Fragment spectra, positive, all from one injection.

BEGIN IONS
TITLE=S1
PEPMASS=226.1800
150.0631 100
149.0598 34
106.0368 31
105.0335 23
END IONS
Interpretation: The ion is C13H24NO2+. A better scan would help confirm this. Some main peaks are unassigned, so the spectrum may be mixed. RT = 7.6 min

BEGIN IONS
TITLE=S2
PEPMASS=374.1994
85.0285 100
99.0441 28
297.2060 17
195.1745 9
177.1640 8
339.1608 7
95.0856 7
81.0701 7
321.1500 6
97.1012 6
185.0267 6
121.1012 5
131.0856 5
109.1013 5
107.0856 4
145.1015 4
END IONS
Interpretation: Likely formula C18H28O5S ([M+NH4]+, ion C18H32NO5S+). RT = 7.8 min.
Peak assignments: 81.0701 C6H9+; 85.0285 C4H5O2+; 95.0856 C7H11+; 97.1012 C7H13+; 99.0441 C5H7O2+; 107.0856 C8H11+; 109.1013 C8H13+; 121.1012 C9H13+; 131.0856 C10H11+; 145.1015 C11H13+; 177.1640 C13H21+; 185.0267 C8H9O3S+; 195.1745 C13H23O+; 297.2060 C17H29O4+

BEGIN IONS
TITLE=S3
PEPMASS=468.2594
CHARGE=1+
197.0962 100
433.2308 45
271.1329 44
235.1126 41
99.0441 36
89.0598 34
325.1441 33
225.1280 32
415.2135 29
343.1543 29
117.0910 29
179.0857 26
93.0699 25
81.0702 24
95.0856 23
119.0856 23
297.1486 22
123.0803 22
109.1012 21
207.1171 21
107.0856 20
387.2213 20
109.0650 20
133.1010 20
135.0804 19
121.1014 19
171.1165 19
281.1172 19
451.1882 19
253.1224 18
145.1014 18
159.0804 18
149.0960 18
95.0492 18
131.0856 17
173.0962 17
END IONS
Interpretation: Likely formula C24H34O8 ([M+NH4]+, ion C24H38NO8+). A better scan would help confirm this. RT = 7.8 min.
Peak assignments: 81.0702 C6H9+; 89.0598 C4H9O2+; 93.0699 C7H9+; 95.0492 C6H7O+; 95.0856 C7H11+; 99.0441 C5H7O2+; 107.0856 C8H11+; 109.0650 C7H9O+; 109.1012 C8H13+; 117.0910 C6H13O2+; 119.0856 C9H11+; 121.1014 C9H13+; 123.0803 C8H11O+; 131.0856 C10H11+; 133.1010 C10H13+; 135.0804 C9H11O+; 145.1014 C11H13+; 149.0960 C10H13O+; 159.0804 C11H11O+; 171.1165 C13H15+; 173.0962 C12H13O+; 179.0857 C14H11+; 197.0962 C14H13O+; 207.1171 C16H15+; 225.1280 C16H17O+; 235.1126 C17H15O+; 253.1224 C17H17O2+

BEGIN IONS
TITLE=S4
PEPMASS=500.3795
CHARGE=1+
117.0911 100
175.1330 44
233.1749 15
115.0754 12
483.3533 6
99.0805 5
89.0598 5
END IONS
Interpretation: [M+NH4]+ of C24H50O9, probably PPG (8), CC(O)COC(C)COC(C)COC(C)COC(C)COC(C)COC(C)COC(C)CO. Likely class: Organooxygen compounds. RT = 7.9 min.
Peak assignments: 89.0598 C4H9O2+ (*COC(C)CO); 99.0805 C6H11O+; 115.0754 C6H11O2+; 117.0911 C6H13O2+; 175.1330 C9H19O3+; 233.1749 C12H25O4+; 483.3533 C24H51O9+
Candidates for C24H50O9 [M+NH4]+, with the chance of each: 0.75 PPG (8), CC(O)COC(C)COC(C)COC(C)COC(C)COC(C)COC(C)COC(C)CO; 0.05 OCCCOCCCOCCCOCCCOCCCOCCCOCCCOCCCO; 0.04 CC(O)COC(C)COC(C)COC(C)COCC(C)OCC(C)OCC(C)OCC(C)O; 0.16 not listed

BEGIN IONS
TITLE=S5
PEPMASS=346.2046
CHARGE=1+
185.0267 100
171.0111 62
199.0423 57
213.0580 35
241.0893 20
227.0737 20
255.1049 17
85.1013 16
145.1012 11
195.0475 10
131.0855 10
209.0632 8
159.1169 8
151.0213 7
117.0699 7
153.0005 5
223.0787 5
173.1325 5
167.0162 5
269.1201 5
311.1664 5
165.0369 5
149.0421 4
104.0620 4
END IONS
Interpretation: Best ion formula, uncertain: C17H32NO4S+. RT = 8.0 min.
Peak assignments: 85.1013 C6H13+; 117.0699 C9H9+; 131.0855 C10H11+; 145.1012 C11H13+; 149.0421 C9H9S+; 151.0213 C8H7OS+; 153.0005 C7H5O2S+; 159.1169 C12H15+; 165.0369 C9H9OS+; 167.0162 C8H7O2S+; 171.0111 C7H7O3S+; 173.1325 C13H17+; 185.0267 C8H9O3S+; 269.1201 C14H21O3S+

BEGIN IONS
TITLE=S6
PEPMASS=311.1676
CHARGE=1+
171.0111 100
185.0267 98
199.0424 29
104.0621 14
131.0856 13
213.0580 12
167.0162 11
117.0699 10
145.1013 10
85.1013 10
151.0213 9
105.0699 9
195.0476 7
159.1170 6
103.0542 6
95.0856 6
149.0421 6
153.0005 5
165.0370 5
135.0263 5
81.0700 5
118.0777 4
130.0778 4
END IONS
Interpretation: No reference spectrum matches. Ranked ion formulas (unconfirmed): C17H27O3S+, score 0.88. Assuming C17H27O3S+: main product ions: 213.0580 C10H13O3S+, 199.0424 C9H11O3S+, 195.0476 C10H11O2S+, 185.0267 C8H9O3S+, 171.0111 C7H7O3S+, 167.0162 C8H7O2S+, 165.0370 C9H9OS+, 159.1170 C12H15+, 153.0005 C7H5O2S+, 151.0213 C8H7OS+, 149.0421 C9H9S+, 145.1013 C11H13+, 135.0263 C8H7S+, 131.0856 C10H11+, 117.0699 C9H9+, 105.0699 C8H9+, 103.0542 C8H7+, 95.0856 C7H11+, 85.1013 C6H13+, 81.0700 C6H9+. RT = 8.0 min

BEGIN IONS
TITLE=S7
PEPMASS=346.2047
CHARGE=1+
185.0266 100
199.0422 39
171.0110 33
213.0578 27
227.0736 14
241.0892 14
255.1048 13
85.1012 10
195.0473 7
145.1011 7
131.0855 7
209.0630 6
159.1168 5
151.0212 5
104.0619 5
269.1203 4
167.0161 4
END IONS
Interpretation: Best ion formula, uncertain: C17H32NO4S+. RT = 8.1 min.
Peak assignments: 85.1012 C6H13+; 131.0855 C10H11+; 145.1011 C11H13+; 151.0212 C8H7OS+; 159.1168 C12H15+; 167.0161 C8H7O2S+; 171.0110 C7H7O3S+; 185.0266 C8H9O3S+; 269.1203 C14H21O3S+

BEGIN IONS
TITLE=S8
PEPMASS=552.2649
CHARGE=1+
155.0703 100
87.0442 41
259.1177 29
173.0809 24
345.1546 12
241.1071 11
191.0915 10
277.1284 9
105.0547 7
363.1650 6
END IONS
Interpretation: [M+NH4]+ of C24H38O13, probably CC(O)CC(=O)OC(C)CC(=O)OC(C)CC(=O)OC(C)CC(=O)OC(C)CC(=O)OC(C)CC(=O)O. Likely class: Carboxylic acids and derivatives. RT = 8.2 min.
Peak assignments: 87.0442 C4H7O2+; 105.0547 C4H9O3+; 155.0703 C8H11O3+; 173.0809 C8H13O4+; 191.0915 C8H15O5+; 241.1071 C12H17O5+; 259.1177 C12H19O6+; 277.1284 C12H21O7+; 345.1546 C16H25O8+; 363.1650 C16H27O9+
Candidates for C24H38O13 [M+NH4]+, with the chance of each: 0.76 CC(O)CC(=O)OC(C)CC(=O)OC(C)CC(=O)OC(C)CC(=O)OC(C)CC(=O)OC(C)CC(=O)O; 0.24 not listed

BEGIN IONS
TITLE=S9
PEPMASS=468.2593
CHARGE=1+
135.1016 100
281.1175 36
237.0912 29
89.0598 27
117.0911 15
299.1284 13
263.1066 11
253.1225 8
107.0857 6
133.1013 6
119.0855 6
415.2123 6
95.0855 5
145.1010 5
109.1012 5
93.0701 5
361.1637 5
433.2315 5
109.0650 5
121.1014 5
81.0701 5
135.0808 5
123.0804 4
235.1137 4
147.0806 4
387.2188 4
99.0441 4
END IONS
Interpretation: Likely formula C24H34O8 ([M+NH4]+, ion C24H38NO8+). A better scan would help confirm this. RT = 8.2 min.
Peak assignments: 81.0701 C6H9+; 89.0598 C4H9O2+; 93.0701 C7H9+; 95.0855 C7H11+; 99.0441 C5H7O2+; 107.0857 C8H11+; 109.0650 C7H9O+; 109.1012 C8H13+; 117.0911 C6H13O2+; 119.0855 C9H11+; 121.1014 C9H13+; 123.0804 C8H11O+; 133.1013 C10H13+; 135.0808 C9H11O+; 135.1016 C6H15O3+; 145.1010 C11H13+; 147.0806 C10H11O+; 237.0912 C16H13O2+; 253.1225 C17H17O2+; 415.2123 C24H31O6+

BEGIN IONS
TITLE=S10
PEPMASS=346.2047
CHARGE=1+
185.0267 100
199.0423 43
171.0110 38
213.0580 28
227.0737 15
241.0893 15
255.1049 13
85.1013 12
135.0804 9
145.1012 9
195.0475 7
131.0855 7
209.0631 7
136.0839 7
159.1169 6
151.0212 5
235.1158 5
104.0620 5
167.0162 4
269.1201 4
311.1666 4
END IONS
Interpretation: Best ion formula, uncertain: C17H32NO4S+. RT = 8.2 min.
Peak assignments: 85.1013 C6H13+; 131.0855 C10H11+; 135.0804 C9H11O+; 145.1012 C11H13+; 151.0212 C8H7OS+; 159.1169 C12H15+; 167.0162 C8H7O2S+; 171.0110 C7H7O3S+; 185.0267 C8H9O3S+; 235.1158 C14H19OS+; 269.1201 C14H21O3S+; 311.1666 C17H27O3S+

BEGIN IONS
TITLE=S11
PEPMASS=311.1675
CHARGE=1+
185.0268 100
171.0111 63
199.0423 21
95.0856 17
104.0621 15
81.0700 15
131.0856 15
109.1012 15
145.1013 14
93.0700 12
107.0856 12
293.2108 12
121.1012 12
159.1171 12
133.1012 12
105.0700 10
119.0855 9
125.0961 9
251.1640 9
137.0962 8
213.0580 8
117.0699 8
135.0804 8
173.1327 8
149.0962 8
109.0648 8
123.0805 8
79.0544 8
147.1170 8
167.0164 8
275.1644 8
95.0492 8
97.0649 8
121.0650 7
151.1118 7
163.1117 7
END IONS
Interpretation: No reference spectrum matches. Ranked ion formulas (unconfirmed): C17H27O3S+, score 0.85. Assuming C17H27O3S+: fragment formulas: 275.1644 C17H23O3+, 251.1640 C15H23O3+, 213.0580 C10H13O3S+, 199.0423 C9H11O3S+, 185.0268 C8H9O3S+, 173.1327 C13H17+, 171.0111 C7H7O3S+, 167.0164 C8H7O2S+, 163.1117 C11H15O+, 159.1171 C12H15+, 151.1118 C10H15O+, 149.0962 C10H13O+, 147.1170 C11H15+, 145.1013 C11H13+, 137.0962 C9H13O+, 135.0804 C9H11O+, 133.1012 C10H13+, 131.0856 C10H11+, 125.0961 C8H13O+, 123.0805 C8H11O+, 121.1012 C9H13+, 121.0650 C8H9O+, 119.0855 C9H11+, 117.0699 C9H9+, 109.1012 C8H13+, 109.0648 C7H9O+, 107.0856 C8H11+, 105.0700 C8H9+, 97.0649 C6H9O+, 95.0856 C7H11+, 95.0492 C6H7O+, 93.0700 C7H9+, 81.0700 C6H9+, 79.0544 C6H7+. RT = 8.2 min

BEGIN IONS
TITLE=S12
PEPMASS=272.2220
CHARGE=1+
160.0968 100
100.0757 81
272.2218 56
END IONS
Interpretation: Likely formula C15H29NO3 ([M+H]+, ion C15H30NO3+). RT = 8.2 min.
Peak assignments: 100.0757 C5H10NO+; 160.0968 C7H14NO3+; 272.2218 precursor
Candidates for C15H29NO3 [M+H]+, with the chance of each: 0.20 octyl 5-acetamidopentanoate, CCCCCCCCOC(=O)CCCCNC(C)=O; 0.08 octan-2-yl 5-acetamidopentanoate, CCCCCCC(C)OC(=O)CCCCNC(C)=O; 0.03 [(2S)-octan-2-yl] (2S)-4-acetamido-2-methylbutanoate, CCCCCCC(C)OC(=O)C(C)CCNC(C)=O; 0.69 not listed

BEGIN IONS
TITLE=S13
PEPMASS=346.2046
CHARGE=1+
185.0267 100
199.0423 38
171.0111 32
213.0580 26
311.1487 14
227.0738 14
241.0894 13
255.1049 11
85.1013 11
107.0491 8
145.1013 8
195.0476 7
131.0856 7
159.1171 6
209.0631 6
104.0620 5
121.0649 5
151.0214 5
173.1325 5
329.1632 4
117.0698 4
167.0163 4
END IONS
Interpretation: Best ion formula, uncertain: C17H32NO4S+. RT = 8.3 min.
Peak assignments: 85.1013 C6H13+; 107.0491 C7H7O+; 117.0698 C9H9+; 121.0649 C8H9O+; 131.0856 C10H11+; 145.1013 C11H13+; 151.0214 C8H7OS+; 159.1171 C12H15+; 167.0163 C8H7O2S+; 171.0111 C7H7O3S+; 173.1325 C13H17+; 185.0267 C8H9O3S+

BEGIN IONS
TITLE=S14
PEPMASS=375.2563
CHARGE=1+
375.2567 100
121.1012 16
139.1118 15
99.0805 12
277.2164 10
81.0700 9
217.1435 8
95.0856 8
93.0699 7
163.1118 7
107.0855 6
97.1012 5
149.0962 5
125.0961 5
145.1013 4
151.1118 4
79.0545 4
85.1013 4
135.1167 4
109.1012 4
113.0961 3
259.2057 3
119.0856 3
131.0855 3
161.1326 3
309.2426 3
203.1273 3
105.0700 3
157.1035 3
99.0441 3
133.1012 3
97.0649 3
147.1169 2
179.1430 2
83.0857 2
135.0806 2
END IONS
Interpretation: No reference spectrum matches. Ranked ion formulas (unconfirmed): C20H39O4S+, score 0.56. The first would be C20H38O4S as [M+H]+. Assuming C20H39O4S+: fragments: 309.2426 C19H33O3+, 277.2164 C18H29O2+, 259.2057 C18H27O+, 217.1435 C11H21O4+, 203.1273 C10H19O4+, 179.1430 C12H19O+, 163.1118 C11H15O+, 161.1326 C12H17+, 151.1118 C10H15O+, 149.0962 C10H13O+, 147.1169 C11H15+, 145.1013 C11H13+, 139.1118 C9H15O+, 135.1167 C10H15+, 135.0806 C9H11O+, 133.1012 C10H13+, 131.0855 C10H11+, 125.0961 C8H13O+, 121.1012 C9H13+, 119.0856 C9H11+, 113.0961 C7H13O+, 109.1012 C8H13+, 107.0855 C8H11+, 105.0700 C8H9+, 99.0805 C6H11O+, 99.0441 C5H7O2+, 97.1012 C7H13+, 97.0649 C6H9O+, 95.0856 C7H11+, 93.0699 C7H9+, 85.1013 C6H13+, 83.0857 C6H11+, 81.0700 C6H9+, 79.0545 C6H7+. RT = 8.3 min

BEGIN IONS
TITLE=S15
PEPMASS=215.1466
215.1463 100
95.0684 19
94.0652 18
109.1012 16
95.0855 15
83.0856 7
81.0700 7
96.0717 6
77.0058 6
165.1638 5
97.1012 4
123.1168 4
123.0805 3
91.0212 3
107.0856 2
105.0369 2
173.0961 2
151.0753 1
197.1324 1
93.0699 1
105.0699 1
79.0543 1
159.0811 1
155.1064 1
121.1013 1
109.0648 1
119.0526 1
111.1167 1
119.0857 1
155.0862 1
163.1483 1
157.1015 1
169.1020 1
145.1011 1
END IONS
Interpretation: Best ion formula, uncertain: C12H23OS+. RT = 8.4 min.
Peak assignments: 77.0058 C2H5OS+; 79.0543 C6H7+; 81.0700 C6H9+; 83.0856 C6H11+; 91.0212 C3H7OS+; 93.0699 C7H9+; 95.0855 C7H11+; 97.1012 C7H13+; 105.0369 C4H9OS+; 105.0699 C8H9+; 107.0856 C8H11+; 109.0648 C7H9O+; 109.1012 C8H13+; 111.1167 C8H15+; 119.0526 C5H11OS+; 119.0857 C9H11+; 121.1013 C9H13+; 123.0805 C8H11O+; 123.1168 C9H15+; 163.1483 C12H19+; 165.1638 C12H21+; 215.1463 precursor

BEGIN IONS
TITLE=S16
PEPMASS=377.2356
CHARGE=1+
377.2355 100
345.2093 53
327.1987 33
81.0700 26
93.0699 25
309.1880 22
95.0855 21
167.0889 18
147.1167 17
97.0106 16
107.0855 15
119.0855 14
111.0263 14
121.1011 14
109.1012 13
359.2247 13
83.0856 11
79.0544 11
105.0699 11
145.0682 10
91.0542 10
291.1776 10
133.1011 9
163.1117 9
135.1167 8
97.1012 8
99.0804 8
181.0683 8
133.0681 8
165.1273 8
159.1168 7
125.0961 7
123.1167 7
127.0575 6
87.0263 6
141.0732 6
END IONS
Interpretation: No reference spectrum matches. Ranked ion formulas (unconfirmed): C19H37O5S+, score 0.68. The first would be C19H36O5S as [M+H]+. Assuming C19H37O5S+: main product ions: 359.2247 C19H35O4S+, 345.2093 C18H33O4S+, 327.1987 C18H31O3S+, 309.1880 C18H29O2S+, 291.1776 C18H27OS+, 181.0683 C10H13OS+, 167.0889 C10H15S+, 165.1273 C11H17O+, 163.1117 C11H15O+, 159.1168 C12H15+, 147.1167 C11H15+, 145.0682 C7H13OS+, 141.0732 C8H13S+, 135.1167 C10H15+, 133.1011 C10H13+, 133.0681 C6H13OS+, 127.0575 C7H11S+, 125.0961 C8H13O+, 123.1167 C9H15+, 121.1011 C9H13+, 119.0855 C9H11+, 111.0263 C6H7S+, 109.1012 C8H13+, 107.0855 C8H11+, 105.0699 C8H9+, 99.0804 C6H11O+, 97.1012 C7H13+, 97.0106 C5H5S+, 95.0855 C7H11+, 93.0699 C7H9+, 91.0542 C7H7+, 87.0263 C4H7S+, 83.0856 C6H11+, 81.0700 C6H9+, 79.0544 C6H7+. Neutral losses: H2O to 359.2247, CH4O to 345.2093. RT = 8.5 min

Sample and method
Source given for the study: environmental samples
MS platform: Q Exactive
Study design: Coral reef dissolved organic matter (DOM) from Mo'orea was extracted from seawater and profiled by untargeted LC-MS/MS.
Material: seawater DOM (PPL extract)
Method: Q Exactive LC-MS/MS, PPL extract
Setting: coral reef, Mo'orea
Project: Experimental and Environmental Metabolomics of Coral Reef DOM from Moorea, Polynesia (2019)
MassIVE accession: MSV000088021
